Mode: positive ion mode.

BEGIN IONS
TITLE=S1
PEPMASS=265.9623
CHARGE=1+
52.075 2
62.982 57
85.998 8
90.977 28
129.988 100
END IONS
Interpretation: Likely inorganic or metal-containing ion. Confidence 0.80. Elutes at 10.8 min.

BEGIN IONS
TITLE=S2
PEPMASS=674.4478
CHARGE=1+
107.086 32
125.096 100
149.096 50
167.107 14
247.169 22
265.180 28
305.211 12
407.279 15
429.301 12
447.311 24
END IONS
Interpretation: Tentatively Monensin B, COC(C(C)C(=O)O)C(C)C1OC2(CCC(C)(C3CCC(C)(C4OC(C5OC(O)(CO)C(C)CC5C)CC4C)O3)O2)CC(O)C1C or a related isomer (C35H60O11, [M+NH4]+). Class: Fatty Acyls. Confidence 0.52. Elutes at 11.0 min.
Possible structures for C35H60O11 [M+NH4]+ (probability): Monensin B, COC(C(C)C(=O)O)C(C)C1OC2(CCC(C)(C3CCC(C)(C4OC(C5OC(O)(CO)C(C)CC5C)CC4C)O3)O2)CC(O)C1C (42%); CCC1(C2OC(C3OC(O)(CO)C(C)CC3C)CC2C)CCC(C2(C)CCC3(CC(O)C(C)C(C(C)C(O)C(C)C(=O)O)O3)O2)O1 (5%); not listed (53%)
Annotated peaks: 107.086 C8H11+; 125.096 C8H13O+; 149.096 C10H13O+; 167.107 C10H15O2+; 247.169 C16H23O2+; 265.180 C16H25O3+; 305.211 C19H29O3+; 407.279 C24H39O5+

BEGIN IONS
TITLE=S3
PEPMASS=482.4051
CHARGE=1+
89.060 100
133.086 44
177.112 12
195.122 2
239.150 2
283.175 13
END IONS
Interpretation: Likely formula C25H52O7 ([M+NH4]+, ion C25H56NO7+). Confidence 0.89. Elutes at 10.6 min.
Possible structures for C25H52O7 [M+NH4]+ (probability): CCCCCCCCCCCCCOCCOCCOCCOCCOCCOCCO (27%); CCCCCCCCCCCC(C)OCCOCCOCCOCCOCCOCCO (in silico) (8%); not listed (65%)
Annotated peaks: 283.175 C12H27O7+

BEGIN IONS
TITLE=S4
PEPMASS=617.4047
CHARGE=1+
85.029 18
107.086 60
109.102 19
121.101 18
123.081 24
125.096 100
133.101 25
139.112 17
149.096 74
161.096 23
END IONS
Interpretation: Tentative composition C36H57O8+. Confidence 0.58. Elutes at 11.5 min.
Annotated peaks: 85.029 C4H5O2+; 107.086 C8H11+; 109.102 C8H13+; 121.101 C9H13+; 123.081 C8H11O+; 125.096 C8H13O+; 133.101 C10H13+; 139.112 C9H15O+; 149.096 C10H13O+; 161.096 C11H13O+

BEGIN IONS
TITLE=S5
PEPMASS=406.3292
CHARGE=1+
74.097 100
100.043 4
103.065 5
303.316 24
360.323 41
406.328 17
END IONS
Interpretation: Tentative composition C23H45NNaO3+. A better scan would help confirm this. Confidence 0.90. Elutes at 11.1 min.
Possible structures for C23H45NO3 [M+Na]+ (probability): Serinolamide A, CCCCCCCCCCCCCC=CCCC(=O)N(C)C(CO)COC (21%); not listed (79%)
Annotated peaks: 74.097 C4H12N+; 406.328 C23H45NNaO3+ (precursor)

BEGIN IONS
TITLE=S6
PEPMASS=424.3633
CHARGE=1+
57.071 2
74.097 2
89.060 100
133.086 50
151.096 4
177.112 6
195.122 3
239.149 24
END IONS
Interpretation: [M+NH4]+ of C22H46O6; probably Laureth-5, CCCCCCCCCCCCOCCOCCOCCOCCOCCO or a near isomer. Confidence 0.77. Elutes at 10.4 min.
Possible structures for C22H46O6 [M+NH4]+ (probability): Laureth-5, CCCCCCCCCCCCOCCOCCOCCOCCOCCO (49%); CCCCCCCCCCC(C)OCCOCCOCCOCCOCCO (17%); CCCCCCCCCC(CC)OCCOCCOCCOCCOCCO (9%); CCCCCCCC(CCCC)OCCOCCOCCOCCOCCO (4%); not listed (21%)
Annotated peaks: 239.149 C10H23O6+

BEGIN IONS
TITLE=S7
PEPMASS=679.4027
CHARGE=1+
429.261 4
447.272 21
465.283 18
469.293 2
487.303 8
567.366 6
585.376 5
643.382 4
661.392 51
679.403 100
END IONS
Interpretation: Tentatively Monensin B, COC(C(C)C(=O)O)C(C)C1OC2(CCC(C)(C3CCC(C)(C4OC(C5OC(O)(CO)C(C)CC5C)CC4C)O3)O2)CC(O)C1C or a related isomer (C35H60O11, [M+Na]+). Confidence 0.52. Elutes at 11.0 min.
Possible structures for C35H60O11 [M+Na]+ (probability): Monensin B, COC(C(C)C(=O)O)C(C)C1OC2(CCC(C)(C3CCC(C)(C4OC(C5OC(O)(CO)C(C)CC5C)CC4C)O3)O2)CC(O)C1C (43%); not listed (57%)
Annotated peaks: 429.261 C24H38NaO5+; 447.272 C24H40NaO6+; 465.283 C24H42NaO7+; 469.293 C27H42NaO5+; 487.303 C27H44NaO6+; 585.376 C33H54NaO7+ loss of C2H6O4; 661.392 C35H58NaO10+ loss of H2O; 679.403 C35H60NaO11+ (precursor)

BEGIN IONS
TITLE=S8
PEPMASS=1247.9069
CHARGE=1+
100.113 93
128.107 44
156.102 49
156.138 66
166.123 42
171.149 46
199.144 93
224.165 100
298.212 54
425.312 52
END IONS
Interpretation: Likely formula C64H115N11O12 ([M+NH4]+, ion C64H119N12O12+). Confidence 0.98. Elutes at 10.8 min.
Possible structures for C64H115N11O12 [M+NH4]+ (probability): CC=CCC(C)C(O)C1C(=O)NC(CC)C(=O)N(C)CC(=O)N(C)C(CC(C)C)C(=O)NC(C(C)C)C(=O)N(C)C(CC(C)C)C(=O)NC(C(C)C)C(=O)NC(C)C(=O)N(C)C(CC(C)C)C(=O)N(C)C(CC(C)C)C(=O)N(C)C(C(C)C)C(=O)N1C (19%); CC=CCC(C)C(O)C1C(=O)NC(CCC)C(=O)N(C)CC(=O)N(C)C(CC(C)C)C(=O)NC(CC(C)C)C(=O)N(C)C(CC(C)C)C(=O)NC(C)C(=O)NC(C)C(=O)N(C)C(CC(C)C)C(=O)N(C)C(CC(C)C)C(=O)N(C)C(C(C)C)C(=O)N1C (3%); not listed (78%)
Annotated peaks: 100.113 C6H14N+; 128.107 C7H14NO+; 156.102 C8H14NO2+; 156.138 C9H18NO+; 166.123 C10H16NO+; 171.149 C9H19N2O+; 199.144 C10H19N2O2+; 224.165 C13H22NO2+; 298.212 C13H26N6O2+•

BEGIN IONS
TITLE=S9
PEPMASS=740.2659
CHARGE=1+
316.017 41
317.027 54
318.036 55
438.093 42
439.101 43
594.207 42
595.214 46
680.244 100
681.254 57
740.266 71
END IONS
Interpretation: Losses from the precursor: C2H4O2 to 680.244. Elutes at 11.4 min.

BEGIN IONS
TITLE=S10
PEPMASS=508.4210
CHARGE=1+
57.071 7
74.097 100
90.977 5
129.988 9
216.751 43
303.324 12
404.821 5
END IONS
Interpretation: Tentative composition C27H58NO7+. Another ion of the same compound would help confirm this. Confidence 0.73. Elutes at 10.8 min.
Annotated peaks: 57.071 C4H9+; 74.097 C4H12N+

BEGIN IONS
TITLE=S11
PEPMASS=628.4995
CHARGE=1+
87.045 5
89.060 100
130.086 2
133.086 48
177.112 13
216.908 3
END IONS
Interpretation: Tentatively CCCCCCCCCCCCCCOCCOCCOCCOCCOCCOCCOCCOCCOCCO or a related isomer (C32H66O10, [M+NH4]+). Confidence 0.66. Elutes at 10.8 min.
Possible structures for C32H66O10 [M+NH4]+ (probability): CCCCCCCCCCCCCCOCCOCCOCCOCCOCCOCCOCCOCCOCCO (66%); not listed (34%)
Annotated peaks: 87.045 C4H7O2+; 89.060 C4H9O2+; 133.086 C6H13O3+; 177.112 C8H17O4+

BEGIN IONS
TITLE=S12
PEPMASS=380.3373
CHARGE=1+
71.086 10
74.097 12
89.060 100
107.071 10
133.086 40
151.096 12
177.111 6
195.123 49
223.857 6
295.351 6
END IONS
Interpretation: Tentatively 3,6,9,12-Tetraoxatetracosan-1-ol, CCCCCCCCCCCCOCCOCCOCCOCCO or a related isomer (C20H42O5, [M+NH4]+). Confidence 0.68. Elutes at 10.5 min.
Possible structures for C20H42O5 [M+NH4]+ (probability): 3,6,9,12-Tetraoxatetracosan-1-ol, CCCCCCCCCCCCOCCOCCOCCOCCO (68%); 2-[2-[2-(2-dodecan-2-yloxyethoxy)ethoxy]ethoxy]ethanol, CCCCCCCCCCC(C)OCCOCCOCCOCCO (9%); 2-[2-[2-(2-dodecan-3-yloxyethoxy)ethoxy]ethoxy]ethanol, CCCCCCCCCC(CC)OCCOCCOCCOCCO (6%); not listed (17%)
Annotated peaks: 71.086 C5H11+; 107.071 C4H11O3+; 151.096 C6H15O4+; 195.123 C8H19O5+

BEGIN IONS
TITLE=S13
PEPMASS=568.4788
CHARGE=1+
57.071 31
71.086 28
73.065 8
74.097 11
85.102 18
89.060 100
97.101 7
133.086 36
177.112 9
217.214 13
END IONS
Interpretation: Tentatively CCCCCCCCCCCCCCCCOCCOCCOCCOCCOCCOCCOCCO or a related isomer (C30H62O8, [M+NH4]+). Confidence 0.66. Elutes at 11.4 min.
Possible structures for C30H62O8 [M+NH4]+ (probability): CCCCCCCCCCCCCCCCOCCOCCOCCOCCOCCOCCOCCO (66%); not listed (34%)
Annotated peaks: 57.071 C4H9+; 71.086 C5H11+; 73.065 C4H9O+; 85.102 C6H13+; 97.101 C7H13+

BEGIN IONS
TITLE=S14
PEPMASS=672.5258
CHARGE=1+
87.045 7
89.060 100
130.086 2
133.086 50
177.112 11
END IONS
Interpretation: [M+NH4]+ of C34H70O11; probably CCCCCCCCCCCCCCOCCOCCOCCOCCOCCOCCOCCOCCOCCOCCO or a near isomer. Class: Organooxygen compounds. Confidence 0.74. Elutes at 10.8 min.
Possible structures for C34H70O11 [M+NH4]+ (probability): CCCCCCCCCCCCCCOCCOCCOCCOCCOCCOCCOCCOCCOCCOCCO (74%); not listed (26%)
Annotated peaks: 87.045 C4H7O2+; 89.060 C4H9O2+; 133.086 C6H13O3+; 177.112 C8H17O4+

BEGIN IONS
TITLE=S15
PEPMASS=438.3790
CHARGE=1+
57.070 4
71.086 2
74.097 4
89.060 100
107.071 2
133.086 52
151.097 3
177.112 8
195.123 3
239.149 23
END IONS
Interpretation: Likely formula C23H48O6 ([M+NH4]+, ion C23H52NO6+). Class: Organooxygen compounds. Confidence 0.89. Elutes at 10.7 min.
Possible structures for C23H48O6 [M+NH4]+ (probability): 2-[2-[2-[2-(2-tridecoxyethoxy)ethoxy]ethoxy]ethoxy]ethanol, CCCCCCCCCCCCCOCCOCCOCCOCCOCCO (20%); CCCCCCCCCCCC(C)OCCOCCOCCOCCOCCO (in silico) (11%); not listed (69%)
Annotated peaks: 57.070 C4H9+; 239.149 C10H23O6+

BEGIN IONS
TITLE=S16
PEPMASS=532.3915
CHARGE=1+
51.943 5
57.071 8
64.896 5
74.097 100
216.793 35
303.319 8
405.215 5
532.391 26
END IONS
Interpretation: Tentative composition C32H55NO3P+. A better scan would help confirm this. Confidence 0.70. Elutes at 11.5 min.
Annotated peaks: 57.071 C4H9+; 532.391 C32H55NO3P+ (precursor)

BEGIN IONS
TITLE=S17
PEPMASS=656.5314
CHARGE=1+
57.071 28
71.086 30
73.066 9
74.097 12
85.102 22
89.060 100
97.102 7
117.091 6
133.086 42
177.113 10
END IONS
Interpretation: [M+NH4]+ of C34H70O10; probably CCCCCCCCCCCCCCCCOCCOCCOCCOCCOCCOCCOCCOCCOCCO or a near isomer. Confidence 0.71. Elutes at 11.3 min.
Possible structures for C34H70O10 [M+NH4]+ (probability): CCCCCCCCCCCCCCCCOCCOCCOCCOCCOCCOCCOCCOCCOCCO (71%); not listed (29%)
Annotated peaks: 57.071 C4H9+; 71.086 C5H11+; 73.066 C4H9O+; 85.102 C6H13+; 97.102 C7H13+; 117.091 C6H13O2+

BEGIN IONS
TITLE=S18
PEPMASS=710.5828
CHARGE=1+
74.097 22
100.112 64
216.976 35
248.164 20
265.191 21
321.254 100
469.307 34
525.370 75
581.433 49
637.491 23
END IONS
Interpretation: By mass alone: 100.112 C6H14N+, 74.097 C4H12N+. Elutes at 10.6 min.

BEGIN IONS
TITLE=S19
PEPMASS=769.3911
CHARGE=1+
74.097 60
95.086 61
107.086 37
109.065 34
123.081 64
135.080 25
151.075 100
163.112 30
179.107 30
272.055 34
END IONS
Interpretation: Tentatively CCCNCc1c2c(O)c3c(O)c(C)c4c(c3c1O)C(=O)C(C)(OC=CC(OC)C(C)C(OC(C)=O)C(C)C(O)C(C)C(O)C(C)C=CC=C(C)C(=O)N2)O4 or a related isomer (C41H56N2O12, [M+H]+). Confidence 0.52. Elutes at 10.9 min.
Possible structures for C41H56N2O12 [M+H]+ (probability): CCN(CC)C(=O)COc1cc2c(O)c3c(O)c(C)c4c(c13)C(=O)C(C)(OC=CC(OC)C(C)C(O)C(C)C(O)C(C)C(O)C(C)C=CC=C(C)C(=O)N2)O4 (29%); CCCNCc1c2c(O)c3c(O)c(C)c4c(c3c1O)C(=O)C(C)(OC=CC(OC)C(C)C(OC(C)=O)C(C)C(O)C(C)C(O)C(C)C=CC=C(C)C(=O)N2)O4 (7%); not listed (64%)
Annotated peaks: 74.097 C4H12N+; 95.086 C7H11+; 107.086 C8H11+; 109.065 C7H9O+; 123.081 C8H11O+; 135.080 C9H11O+; 151.075 C9H11O2+; 163.112 C11H15O+; 179.107 C11H15O2+; 272.055 C14H10NO5+

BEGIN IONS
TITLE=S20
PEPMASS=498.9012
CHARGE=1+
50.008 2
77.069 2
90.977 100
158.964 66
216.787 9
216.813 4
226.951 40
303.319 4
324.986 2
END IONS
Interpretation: Likely salt cluster ion: C7H3O10F6Na6+. Confidence 0.96. Elutes at 10.6 min.

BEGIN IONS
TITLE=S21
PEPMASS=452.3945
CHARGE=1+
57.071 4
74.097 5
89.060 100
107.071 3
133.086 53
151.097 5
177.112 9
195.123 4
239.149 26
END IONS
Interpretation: [M+NH4]+ of C24H50O6; probably CCCCCCCCCCCCCCOCCOCCOCCOCCOCCO or a near isomer. Confidence 0.75. Elutes at 10.9 min.
Possible structures for C24H50O6 [M+NH4]+ (probability): CCCCCCCCCCCCCCOCCOCCOCCOCCOCCO (75%); not listed (25%)
Annotated peaks: 151.097 C6H15O4+; 239.149 C10H23O6+

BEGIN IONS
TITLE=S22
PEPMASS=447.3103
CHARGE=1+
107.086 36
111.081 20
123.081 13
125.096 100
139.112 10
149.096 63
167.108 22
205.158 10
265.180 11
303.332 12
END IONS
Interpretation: Tentative composition C27H43O5+. Confidence 0.74. Elutes at 11.1 min.
Annotated peaks: 107.086 C8H11+; 111.081 C7H11O+; 123.081 C8H11O+; 125.096 C8H13O+; 139.112 C9H15O+; 149.096 C10H13O+; 167.108 C10H15O2+; 205.158 C14H21O+; 265.180 C16H25O3+

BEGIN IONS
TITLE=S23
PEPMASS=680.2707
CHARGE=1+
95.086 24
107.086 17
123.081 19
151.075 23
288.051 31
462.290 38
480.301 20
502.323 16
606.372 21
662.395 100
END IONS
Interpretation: Tentative composition C36H42NO12+. Elutes at 10.6 min.

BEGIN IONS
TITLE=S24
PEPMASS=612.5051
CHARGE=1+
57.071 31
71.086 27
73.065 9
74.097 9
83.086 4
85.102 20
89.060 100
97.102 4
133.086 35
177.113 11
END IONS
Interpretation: Tentatively CCCCCCCCCCCCOCCOCCOCCOCCOCCOCCOCCOCCOCCCC or a related isomer (C32H66O9, [M+NH4]+). Class: Organooxygen compounds. Confidence 0.65. Elutes at 11.3 min.
Possible structures for C32H66O9 [M+NH4]+ (probability): CCCCCCCCCCCCOCCOCCOCCOCCOCCOCCOCCOCCOCCCC (65%); CCCCCCCCCCCCCCCCOCCOCCOCCOCCOCCOCCOCCOCCO (4%); not listed (31%)
Annotated peaks: 57.071 C4H9+; 71.086 C5H11+; 73.065 C4H9O+; 83.086 C6H11+; 85.102 C6H13+

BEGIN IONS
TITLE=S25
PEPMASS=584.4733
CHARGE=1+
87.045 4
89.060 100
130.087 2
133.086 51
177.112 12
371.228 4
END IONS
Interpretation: Tentatively CCCCCCCCCCCCCCOCCOCCOCCOCCOCCOCCOCCOCCO or a related isomer (C30H62O9, [M+NH4]+). Class: Organooxygen compounds. Confidence 0.60. Elutes at 10.8 min.
Possible structures for C30H62O9 [M+NH4]+ (probability): CCCCCCCCCCCCCCOCCOCCOCCOCCOCCOCCOCCOCCO (60%); not listed (40%)
Annotated peaks: 87.045 C4H7O2+; 89.060 C4H9O2+; 133.086 C6H13O3+; 177.112 C8H17O4+; 371.228 C16H35O9+

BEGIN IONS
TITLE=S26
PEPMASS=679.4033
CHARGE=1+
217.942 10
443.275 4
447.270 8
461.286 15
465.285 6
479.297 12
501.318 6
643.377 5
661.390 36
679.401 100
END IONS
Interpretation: The ion is C35H60NaO11+. Elutes at 10.5 min.

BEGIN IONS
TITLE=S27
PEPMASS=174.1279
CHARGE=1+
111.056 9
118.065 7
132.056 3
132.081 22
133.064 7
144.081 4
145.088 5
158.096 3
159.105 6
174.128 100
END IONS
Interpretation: [M+H]+ of C12H15N, probably 2,2,4-Trimethyl-1,2-dihydroquinoline, CC1=CC(C)(C)Nc2ccccc21. Confidence 0.84. Elutes at 11.3 min.
Possible structures for C12H15N [M+H]+ (probability): 2,2,4-Trimethyl-1,2-dihydroquinoline, CC1=CC(C)(C)Nc2ccccc21 (84%); not listed (16%)
Annotated peaks: 118.065 C8H8N+ loss of C4H8; 132.081 C9H10N+ loss of C3H6; 144.081 C10H10N+ loss of C2H6; 145.088 C10H11N+•; 158.096 C11H12N+ loss of CH4; 159.105 C11H13N+•; 174.128 C12H16N+ (precursor)

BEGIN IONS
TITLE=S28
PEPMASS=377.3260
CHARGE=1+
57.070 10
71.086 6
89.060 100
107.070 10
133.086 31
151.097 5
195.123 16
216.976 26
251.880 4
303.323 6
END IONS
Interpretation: Tentatively 2-[2-[2-(2-tridecoxyethoxy)ethoxy]ethoxy]ethanol, CCCCCCCCCCCCCOCCOCCOCCOCCO or a related isomer (C21H44O5, [M+H]+). Confidence 0.55. Elutes at 10.7 min.
Possible structures for C21H44O5 [M+H]+ (probability): 2-[2-[2-(2-tridecoxyethoxy)ethoxy]ethoxy]ethanol, CCCCCCCCCCCCCOCCOCCOCCOCCO (55%); not listed (45%)
Annotated peaks: 57.070 C4H9+; 71.086 C5H11+; 107.070 C4H11O3+; 151.097 C6H15O4+; 195.123 C8H19O5+

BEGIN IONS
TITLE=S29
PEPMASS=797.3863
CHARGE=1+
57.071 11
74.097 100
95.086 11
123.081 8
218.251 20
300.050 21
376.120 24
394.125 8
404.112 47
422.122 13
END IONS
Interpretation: Tentative composition C42H57N2O13+. A better scan would help confirm this. Confidence 0.76. Elutes at 11.2 min.
Annotated peaks: 57.071 C4H9+; 74.097 C4H12N+; 95.086 C7H11+; 123.081 C8H11O+; 300.050 C15H10NO6+; 376.120 C25H16N2O2+•; 404.112 C20H20O9+•; 422.122 C20H22O10+•

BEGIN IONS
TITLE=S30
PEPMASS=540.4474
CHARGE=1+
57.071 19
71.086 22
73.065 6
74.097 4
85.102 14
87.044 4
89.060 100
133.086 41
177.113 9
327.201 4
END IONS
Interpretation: Tentatively CCCCCCCCCCCCCCOCCOCCOCCOCCOCCOCCOCCO or a related isomer (C28H58O8, [M+NH4]+). Confidence 0.61. Elutes at 10.9 min.
Possible structures for C28H58O8 [M+NH4]+ (probability): CCCCCCCCCCCCCCOCCOCCOCCOCCOCCOCCOCCO (61%); not listed (39%)
Annotated peaks: 57.071 C4H9+; 71.086 C5H11+; 73.065 C4H9O+; 85.102 C6H13+

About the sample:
MS platform: Q Exactive HF
Preparation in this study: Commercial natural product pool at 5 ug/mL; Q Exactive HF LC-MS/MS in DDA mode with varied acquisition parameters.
Method: DDA, microscans 2
Dose: 5 ug/mL
Material: commercial natural products pool
Dataset: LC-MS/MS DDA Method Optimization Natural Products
Tags: Natural compounds, Parameters, DDA
MassIVE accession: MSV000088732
